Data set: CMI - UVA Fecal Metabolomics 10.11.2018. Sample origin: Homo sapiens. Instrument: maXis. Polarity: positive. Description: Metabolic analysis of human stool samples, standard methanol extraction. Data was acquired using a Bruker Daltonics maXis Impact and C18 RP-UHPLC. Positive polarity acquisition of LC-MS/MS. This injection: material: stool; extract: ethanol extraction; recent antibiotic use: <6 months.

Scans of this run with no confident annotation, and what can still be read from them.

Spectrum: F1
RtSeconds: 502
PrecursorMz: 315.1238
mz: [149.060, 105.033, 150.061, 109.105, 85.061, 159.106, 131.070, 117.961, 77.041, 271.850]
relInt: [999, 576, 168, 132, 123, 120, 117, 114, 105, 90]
Tentatively Diethylene glycol dibenzoate, O=C(OCCOCCOC(=O)c1ccccc1)c1ccccc1 or a related isomer (C18H18O5, [M+H]+). This scan alone may not settle the call.
Fragment ions: 149.060 C9H9O2+; 131.070 C6H11O3+; 105.033 C7H5O+
Ranked candidates for C18H18O5 [M+H]+: Diethylene glycol dibenzoate, O=C(OCCOCCOC(=O)c1ccccc1)c1ccccc1: 40%; not listed: 60%

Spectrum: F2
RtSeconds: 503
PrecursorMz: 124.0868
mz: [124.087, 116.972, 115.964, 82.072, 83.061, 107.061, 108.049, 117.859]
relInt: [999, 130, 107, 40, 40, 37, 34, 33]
Composition C6H10N3+; not identified further. This scan alone may not settle the call.

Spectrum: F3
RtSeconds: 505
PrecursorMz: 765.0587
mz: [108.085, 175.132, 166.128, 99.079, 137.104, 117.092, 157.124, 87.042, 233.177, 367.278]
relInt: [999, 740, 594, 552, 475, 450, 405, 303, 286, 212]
No formula scored well. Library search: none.

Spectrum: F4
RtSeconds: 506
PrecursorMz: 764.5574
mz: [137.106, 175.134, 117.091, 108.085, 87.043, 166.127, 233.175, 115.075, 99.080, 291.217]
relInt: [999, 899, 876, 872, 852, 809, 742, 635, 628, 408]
Tentative composition C44H79NO7P+. This scan alone may not settle the call.

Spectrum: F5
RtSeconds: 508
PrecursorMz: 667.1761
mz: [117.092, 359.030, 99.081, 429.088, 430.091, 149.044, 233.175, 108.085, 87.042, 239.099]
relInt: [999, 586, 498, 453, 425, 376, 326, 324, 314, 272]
Reads as siloxane background ion. This scan alone may not settle the call.

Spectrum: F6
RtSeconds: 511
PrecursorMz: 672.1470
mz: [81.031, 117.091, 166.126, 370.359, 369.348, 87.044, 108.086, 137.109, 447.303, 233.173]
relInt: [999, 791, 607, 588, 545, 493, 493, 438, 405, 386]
Small ions: 117.091 C6H13O2+, 87.044 C4H7O2+. No formula scored well. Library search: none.

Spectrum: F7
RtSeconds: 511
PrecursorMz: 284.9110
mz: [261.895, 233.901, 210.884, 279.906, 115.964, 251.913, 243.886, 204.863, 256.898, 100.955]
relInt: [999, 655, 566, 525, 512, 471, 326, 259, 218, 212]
Reads as inorganic or metal-containing ion.

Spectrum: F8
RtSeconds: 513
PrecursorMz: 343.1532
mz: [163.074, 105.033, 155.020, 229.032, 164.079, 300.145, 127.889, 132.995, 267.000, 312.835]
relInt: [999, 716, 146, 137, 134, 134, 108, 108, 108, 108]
Tentatively Di(propylene glycol) dibenzoate, CC(COCC(C)OC(=O)c1ccccc1)OC(=O)c1ccccc1 or a related isomer (C20H22O5, [M+H]+). This scan alone may not settle the call.
Fragment ions: 163.074 C10H11O2+; 105.033 C7H5O+
Ranked candidates for C20H22O5 [M+H]+: Di(propylene glycol) dibenzoate, CC(COCC(C)OC(=O)c1ccccc1)OC(=O)c1ccccc1: 42%; 3-(3-benzoyloxypropoxy)propyl benzoate, O=C(OCCCOCCCOC(=O)c1ccccc1)c1ccccc1: 5%; 2-(2-benzoyloxypropoxy)propyl benzoate, CC(COC(=O)c1ccccc1)OCC(C)OC(=O)c1ccccc1: 5%; not listed: 48%

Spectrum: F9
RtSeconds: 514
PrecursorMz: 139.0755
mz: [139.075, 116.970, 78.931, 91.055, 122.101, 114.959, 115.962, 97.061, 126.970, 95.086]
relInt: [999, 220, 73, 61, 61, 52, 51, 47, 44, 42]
C8H11O2+; most likely C8H10O2 as [M+H]+. No structure assigned.

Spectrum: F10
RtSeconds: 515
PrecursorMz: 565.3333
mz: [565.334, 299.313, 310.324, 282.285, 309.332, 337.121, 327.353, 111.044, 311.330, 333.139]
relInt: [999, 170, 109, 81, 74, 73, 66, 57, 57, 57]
Small ions: 111.044 C6H7O2+. No formula scored well. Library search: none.

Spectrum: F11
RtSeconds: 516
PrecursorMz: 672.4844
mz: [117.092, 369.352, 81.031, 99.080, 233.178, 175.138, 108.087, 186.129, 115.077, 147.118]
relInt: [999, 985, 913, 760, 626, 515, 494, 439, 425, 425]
Small ions: 117.092 C6H13O2+. No formula scored well. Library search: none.

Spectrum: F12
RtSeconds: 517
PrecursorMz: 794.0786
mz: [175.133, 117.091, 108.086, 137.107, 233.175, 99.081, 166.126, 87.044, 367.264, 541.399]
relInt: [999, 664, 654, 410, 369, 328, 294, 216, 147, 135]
Small ions: 137.107 C8H13N2+, 117.091 C6H13O2+, 99.081 C6H11O+, 87.044 C4H7O2+. No formula scored well. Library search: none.

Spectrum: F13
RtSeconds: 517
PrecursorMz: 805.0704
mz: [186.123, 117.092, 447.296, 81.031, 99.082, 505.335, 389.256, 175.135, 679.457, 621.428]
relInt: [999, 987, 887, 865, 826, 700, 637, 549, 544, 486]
No formula scored well. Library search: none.

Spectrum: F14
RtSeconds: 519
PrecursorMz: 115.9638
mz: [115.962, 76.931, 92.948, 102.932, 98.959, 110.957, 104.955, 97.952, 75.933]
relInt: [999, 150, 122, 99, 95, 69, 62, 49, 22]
Reads as inorganic or metal-containing ion.

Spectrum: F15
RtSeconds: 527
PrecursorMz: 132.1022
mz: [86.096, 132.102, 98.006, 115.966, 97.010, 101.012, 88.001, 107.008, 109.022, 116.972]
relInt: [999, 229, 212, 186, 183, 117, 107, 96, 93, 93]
C6H14NO2+; most likely C6H13NO2 as [M+H]+. No structure assigned. Likely class: Carboxylic acids and derivatives. This scan alone may not settle the call.
Fragment ions: 132.102 C6H14NO2+ precursor; 86.096 C5H12N+ (CH2O2 lost)

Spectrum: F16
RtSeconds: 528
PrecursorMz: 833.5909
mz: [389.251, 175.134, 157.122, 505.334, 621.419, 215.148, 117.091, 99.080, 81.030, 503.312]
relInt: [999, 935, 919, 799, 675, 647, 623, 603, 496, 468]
Small ions: 157.122 C9H17O2+, 117.091 C6H13O2+, 99.080 C6H11O+. No formula scored well. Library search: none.

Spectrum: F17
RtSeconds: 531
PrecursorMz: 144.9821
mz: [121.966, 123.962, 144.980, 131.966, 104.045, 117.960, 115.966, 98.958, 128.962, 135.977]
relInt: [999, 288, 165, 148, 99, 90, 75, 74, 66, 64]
Tentative composition C5H2N2NaS+. Some main peaks are unassigned, so the spectrum may be mixed.

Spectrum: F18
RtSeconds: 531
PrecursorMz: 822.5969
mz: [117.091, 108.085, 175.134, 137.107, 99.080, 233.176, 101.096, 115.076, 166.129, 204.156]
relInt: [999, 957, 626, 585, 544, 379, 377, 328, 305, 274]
Small ions: 137.107 C8H13N2+, 117.091 C6H13O2+, 115.076 C6H11O2+, 101.096 C6H13O+, 99.080 C6H11O+. No formula scored well. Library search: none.

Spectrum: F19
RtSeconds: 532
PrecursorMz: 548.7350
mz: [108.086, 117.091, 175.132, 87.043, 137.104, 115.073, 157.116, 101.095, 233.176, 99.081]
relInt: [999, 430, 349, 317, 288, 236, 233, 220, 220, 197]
Small ions: 117.091 C6H13O2+, 99.081 C6H11O+. No formula scored well. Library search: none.

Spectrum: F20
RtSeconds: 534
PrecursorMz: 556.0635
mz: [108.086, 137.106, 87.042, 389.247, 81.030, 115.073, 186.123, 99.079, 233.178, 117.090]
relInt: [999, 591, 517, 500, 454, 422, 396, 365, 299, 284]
Tentative composition C22H18Cl2F6N3O3+. This scan alone may not settle the call.

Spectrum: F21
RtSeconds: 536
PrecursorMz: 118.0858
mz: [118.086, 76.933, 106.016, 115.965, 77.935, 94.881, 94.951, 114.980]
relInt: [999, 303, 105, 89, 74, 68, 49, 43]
Reads as inorganic or metal-containing ion. This scan alone may not settle the call.

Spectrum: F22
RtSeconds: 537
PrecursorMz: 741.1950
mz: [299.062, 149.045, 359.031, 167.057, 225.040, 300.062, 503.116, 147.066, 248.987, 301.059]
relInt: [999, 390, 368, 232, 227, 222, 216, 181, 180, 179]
Reads as siloxane background ion.

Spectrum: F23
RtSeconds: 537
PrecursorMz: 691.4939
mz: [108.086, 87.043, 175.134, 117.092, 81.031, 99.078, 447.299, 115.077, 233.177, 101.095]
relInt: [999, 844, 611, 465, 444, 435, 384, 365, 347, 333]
No formula scored well. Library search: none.

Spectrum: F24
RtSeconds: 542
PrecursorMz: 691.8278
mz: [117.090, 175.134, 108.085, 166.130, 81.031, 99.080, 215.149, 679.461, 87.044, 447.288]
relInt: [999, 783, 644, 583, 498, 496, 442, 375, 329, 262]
Small ions: 87.044 C4H7O2+. No formula scored well. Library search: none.

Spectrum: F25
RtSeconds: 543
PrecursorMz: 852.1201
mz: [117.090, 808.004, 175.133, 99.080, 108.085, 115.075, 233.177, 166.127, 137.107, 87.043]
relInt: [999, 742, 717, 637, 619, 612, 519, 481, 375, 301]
Small ions: 137.107 C8H13N2+, 115.075 C6H11O2+. No formula scored well. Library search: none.

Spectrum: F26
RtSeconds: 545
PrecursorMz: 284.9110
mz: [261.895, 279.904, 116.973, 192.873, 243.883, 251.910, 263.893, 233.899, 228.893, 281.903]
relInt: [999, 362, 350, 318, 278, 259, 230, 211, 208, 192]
Reads as inorganic or metal-containing ion.

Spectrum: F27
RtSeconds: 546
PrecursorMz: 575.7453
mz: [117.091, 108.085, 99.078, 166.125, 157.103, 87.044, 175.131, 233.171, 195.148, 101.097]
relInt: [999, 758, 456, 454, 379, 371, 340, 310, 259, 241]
Small ions: 117.091 C6H13O2+, 87.044 C4H7O2+. No formula scored well. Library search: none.

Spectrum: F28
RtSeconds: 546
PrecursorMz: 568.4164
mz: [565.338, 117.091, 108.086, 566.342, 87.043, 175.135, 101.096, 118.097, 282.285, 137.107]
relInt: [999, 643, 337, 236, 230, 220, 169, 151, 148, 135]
Small ions: 118.097 C4H12N3O+, 117.091 C6H13O2+, 101.096 C6H13O+. No formula scored well. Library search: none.

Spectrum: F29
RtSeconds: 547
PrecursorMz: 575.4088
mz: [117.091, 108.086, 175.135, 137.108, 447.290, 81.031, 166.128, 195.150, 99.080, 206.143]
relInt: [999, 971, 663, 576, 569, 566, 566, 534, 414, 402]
Small ions: 117.091 C6H13O2+. No formula scored well. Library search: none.

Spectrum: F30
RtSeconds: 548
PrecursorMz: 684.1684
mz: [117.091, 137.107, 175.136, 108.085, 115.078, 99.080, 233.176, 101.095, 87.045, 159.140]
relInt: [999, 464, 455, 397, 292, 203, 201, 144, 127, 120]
Small ions: 117.091 C6H13O2+. No formula scored well. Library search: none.

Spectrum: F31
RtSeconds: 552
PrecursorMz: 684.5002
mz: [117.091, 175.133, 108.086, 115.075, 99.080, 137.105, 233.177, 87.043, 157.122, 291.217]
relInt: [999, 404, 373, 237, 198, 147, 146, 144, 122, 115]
Small ions: 157.122 C9H17O2+, 117.091 C6H13O2+, 115.075 C6H11O2+. No formula scored well. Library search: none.

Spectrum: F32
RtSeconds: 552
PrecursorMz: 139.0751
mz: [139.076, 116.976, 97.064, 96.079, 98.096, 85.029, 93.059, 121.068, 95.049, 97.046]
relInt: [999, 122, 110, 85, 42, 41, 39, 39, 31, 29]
Composition C8H11O2+; not identified further. This scan alone may not settle the call.

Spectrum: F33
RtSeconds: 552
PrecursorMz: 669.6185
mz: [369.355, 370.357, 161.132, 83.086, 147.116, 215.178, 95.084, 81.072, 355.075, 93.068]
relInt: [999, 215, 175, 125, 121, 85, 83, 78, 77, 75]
Tentative composition C45H81O3+. This scan alone may not settle the call.

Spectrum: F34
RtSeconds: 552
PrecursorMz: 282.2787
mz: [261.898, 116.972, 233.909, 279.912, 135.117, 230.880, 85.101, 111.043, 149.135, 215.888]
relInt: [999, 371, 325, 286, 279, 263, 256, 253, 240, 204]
Tentative composition C18H36NO+. This scan alone may not settle the call. Some main peaks are unassigned, so the spectrum may be mixed.
